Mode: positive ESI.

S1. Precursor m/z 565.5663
- Dominant, > 20 %: 282.280 [C18H36NO+] / 310.310 [C20H40NO+] / 565.567 [C36H73N2O2+ precursor]
- Intermediate, 5–20 %: 265.249 / 281.297 / 283.280 / 299.306 [C18H39N2O+] / 309.327 [C20H41N2+] / 311.314 / 327.341
- Minor, ≤ 5 %: 111.114 / 117.089 / 137.133 / 149.132 / 213.186 / 247.244 / 265.218 / 266.254 / 283.230 / 284.274 / 328.340 / 547.340 / 547.507 / 548.555 / 562.362 / 562.485 / 563.489 / 563.881
Identity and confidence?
Likely N-[2-(hexadecanoylamino)ethyl]octadecanamide, CCCCCCCCCCCCCCCCCC(=O)NCCNC(=O)CCCCCCCCCCCCCCC or a close isomer (C36H72N2O2, [M+H]+). Likely class: Fatty Acyls. A better scan would help confirm this. Estimated probability 0.74. Eluted at 8.9 min.
Possible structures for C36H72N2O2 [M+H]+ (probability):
  N-[2-(hexadecanoylamino)ethyl]octadecanamide, CCCCCCCCCCCCCCCCCC(=O)NCCNC(=O)CCCCCCCCCCCCCCC, p=0.74
  not listed, p=0.26

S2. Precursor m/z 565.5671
- Dominant, > 20 %: 282.279 [C18H36NO+] / 310.311 [C20H40NO+] / 565.566 [C36H73N2O2+ precursor]
- Intermediate, 5–20 %: 265.253 [C18H33O+] / 281.296 [C18H37N2+] / 283.277 / 299.308 / 309.328 / 311.313 / 327.337 [C20H43N2O+]
- Minor, ≤ 5 %: 81.032 / 99.079 / 149.137 / 186.124 / 230.201 / 247.243 / 266.259 / 278.257 / 284.276 / 300.310 / 310.235 / 312.316 / 328.338 / 547.504 / 547.562 / 562.327 / 563.380 / 563.540
Best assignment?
Likely N-[2-(hexadecanoylamino)ethyl]octadecanamide, CCCCCCCCCCCCCCCCCC(=O)NCCNC(=O)CCCCCCCCCCCCCCC or a close isomer (C36H72N2O2, [M+H]+). Likely class: Fatty Acyls. A better scan would help confirm this. Estimated probability 0.74. Eluted at 8.9 min.
Possible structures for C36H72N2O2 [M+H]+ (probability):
  N-[2-(hexadecanoylamino)ethyl]octadecanamide, CCCCCCCCCCCCCCCCCC(=O)NCCNC(=O)CCCCCCCCCCCCCCC, p=0.74
  not listed, p=0.26

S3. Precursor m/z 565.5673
- Dominant, > 20 %: 282.279 [C18H36NO+] / 310.311 [C20H40NO+] / 565.566 [C36H73N2O2+ precursor]
- Intermediate, 5–20 %: 265.251 [C18H33O+] / 281.295 [C18H37N2+] / 283.283 / 299.305 [C18H39N2O+] / 309.324 [C20H41N2+] / 311.312 / 327.338 [C20H43N2O+]
- Minor, ≤ 5 %: 95.086 / 157.118 / 167.148 / 175.131 / 195.175 / 247.242 / 266.253 / 284.260 / 284.289 / 300.309 / 309.226 / 310.245 / 312.318 / 328.340 / 529.506 / 547.517 / 563.347 / 563.383
Identity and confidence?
Likely N-[2-(hexadecanoylamino)ethyl]octadecanamide, CCCCCCCCCCCCCCCCCC(=O)NCCNC(=O)CCCCCCCCCCCCCCC or a close isomer (C36H72N2O2, [M+H]+). Estimated probability 0.72. Eluted at 9.0 min.
Possible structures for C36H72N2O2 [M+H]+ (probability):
  N-[2-(hexadecanoylamino)ethyl]octadecanamide, CCCCCCCCCCCCCCCCCC(=O)NCCNC(=O)CCCCCCCCCCCCCCC, p=0.72
  not listed, p=0.28

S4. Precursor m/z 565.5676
- Dominant, > 20 %: 282.280 [C18H36NO+] / 310.311 [C20H40NO+] / 327.338 [C20H43N2O+] / 565.567 [C36H73N2O2+ precursor]
- Intermediate, 5–20 %: 265.254 [C18H33O+] / 281.296 [C18H37N2+] / 283.278 / 299.306 [C18H39N2O+] / 309.328 [C20H41N2+] / 311.313 / 312.316
- Minor, ≤ 5 %: 117.088 / 123.117 / 139.111 / 175.132 / 223.241 / 247.240 / 266.263 / 280.244 / 284.275 / 300.308 / 310.250 / 328.340 / 529.494 / 547.502 / 547.552 / 562.334 / 563.356
Best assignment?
Likely N-[2-(hexadecanoylamino)ethyl]octadecanamide, CCCCCCCCCCCCCCCCCC(=O)NCCNC(=O)CCCCCCCCCCCCCCC or a close isomer (C36H72N2O2, [M+H]+). Likely class: Fatty Acyls. Estimated probability 0.73. Eluted at 9.0 min.
Possible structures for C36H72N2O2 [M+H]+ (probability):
  N-[2-(hexadecanoylamino)ethyl]octadecanamide, CCCCCCCCCCCCCCCCCC(=O)NCCNC(=O)CCCCCCCCCCCCCCC, p=0.73
  not listed, p=0.27

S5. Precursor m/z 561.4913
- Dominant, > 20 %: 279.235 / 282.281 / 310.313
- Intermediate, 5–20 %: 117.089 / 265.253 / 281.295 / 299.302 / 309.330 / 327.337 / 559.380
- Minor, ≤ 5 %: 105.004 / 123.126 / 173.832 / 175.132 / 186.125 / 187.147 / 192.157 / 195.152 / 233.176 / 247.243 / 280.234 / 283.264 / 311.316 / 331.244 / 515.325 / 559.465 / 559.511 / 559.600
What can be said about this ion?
Best ion formula, uncertain: C36H65O4+. A better scan would help confirm this. Some main peaks are unassigned, so the spectrum may be mixed. Eluted at 9.0 min.

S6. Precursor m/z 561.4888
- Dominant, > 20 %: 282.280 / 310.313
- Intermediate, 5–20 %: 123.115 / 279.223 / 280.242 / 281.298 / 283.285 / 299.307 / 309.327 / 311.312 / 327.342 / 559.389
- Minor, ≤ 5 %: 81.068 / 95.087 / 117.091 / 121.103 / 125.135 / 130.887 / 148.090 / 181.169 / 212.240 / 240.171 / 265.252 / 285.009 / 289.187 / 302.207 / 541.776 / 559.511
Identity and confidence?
Best ion formula, uncertain: C36H65O4+. A better scan would help confirm this. Some main peaks are unassigned, so the spectrum may be mixed. Eluted at 9.0 min.

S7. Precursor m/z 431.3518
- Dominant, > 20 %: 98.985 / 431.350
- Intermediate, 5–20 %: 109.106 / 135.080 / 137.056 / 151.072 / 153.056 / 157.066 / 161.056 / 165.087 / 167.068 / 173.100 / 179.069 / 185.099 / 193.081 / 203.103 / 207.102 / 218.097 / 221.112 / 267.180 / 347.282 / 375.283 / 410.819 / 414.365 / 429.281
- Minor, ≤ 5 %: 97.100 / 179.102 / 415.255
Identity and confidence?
Best ion formula, uncertain: C28H47O3+. Some main peaks are unassigned, so the spectrum may be mixed. Eluted at 9.0 min.

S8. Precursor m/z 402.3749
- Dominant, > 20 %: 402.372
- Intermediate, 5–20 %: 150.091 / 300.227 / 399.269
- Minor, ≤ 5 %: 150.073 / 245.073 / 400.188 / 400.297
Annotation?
Best ion formula, uncertain: C27H48NO+. A better scan would help confirm this. Eluted at 9.1 min.

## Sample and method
Organism: Homo sapiens
MS platform: maXis
Preparation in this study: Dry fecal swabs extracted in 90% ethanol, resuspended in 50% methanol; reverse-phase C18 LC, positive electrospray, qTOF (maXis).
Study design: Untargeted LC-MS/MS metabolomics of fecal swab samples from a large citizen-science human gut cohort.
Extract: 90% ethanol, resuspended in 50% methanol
Clinical group: healthy
Material: feces
Title: AmericanGut3K dataset
Accession: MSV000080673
